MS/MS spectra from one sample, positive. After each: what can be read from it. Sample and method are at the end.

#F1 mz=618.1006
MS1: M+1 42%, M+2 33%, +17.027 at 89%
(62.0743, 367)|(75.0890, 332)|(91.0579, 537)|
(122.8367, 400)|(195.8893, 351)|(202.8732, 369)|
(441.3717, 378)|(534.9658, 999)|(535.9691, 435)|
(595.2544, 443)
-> Reads as inorganic or metal-containing ion. This scan alone may not settle the call. (p = 0.78). Eluted at 104 s.

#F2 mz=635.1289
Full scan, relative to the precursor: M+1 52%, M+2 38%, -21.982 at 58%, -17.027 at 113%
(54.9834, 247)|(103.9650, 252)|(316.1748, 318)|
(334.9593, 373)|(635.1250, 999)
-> Reads as inorganic or metal-containing ion. (p = 0.65). Eluted at 104 s.

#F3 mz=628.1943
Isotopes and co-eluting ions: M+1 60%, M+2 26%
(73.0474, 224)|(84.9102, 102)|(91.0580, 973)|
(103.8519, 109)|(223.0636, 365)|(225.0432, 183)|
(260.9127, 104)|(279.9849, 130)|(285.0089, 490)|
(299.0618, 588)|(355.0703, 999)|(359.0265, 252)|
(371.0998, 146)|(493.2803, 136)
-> Reads as siloxane background ion. (p = 0.95). Eluted at 105 s.

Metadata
Source: Homo sapiens
Mass spectrometer: Thermo Scientific Q Exactive Orbitrap
Study design: Phase I dose-escalation trial of intracerebroventricular transplantation of allogeneic neural stem cells in patients with secondary progressive multiple sclerosis. CSF was profiled by metabolomics and lipidomics at run-in and at follow-up times after transplantation to see time and dose responses.
This injection: time: run-in start (before transplantation); clinical group: secondary progressive multiple sclerosis; material: cerebrospinal fluid; treatment: intracerebroventricular transplantation of allogeneic neural stem cells; method: lipidomics positive mode
Title: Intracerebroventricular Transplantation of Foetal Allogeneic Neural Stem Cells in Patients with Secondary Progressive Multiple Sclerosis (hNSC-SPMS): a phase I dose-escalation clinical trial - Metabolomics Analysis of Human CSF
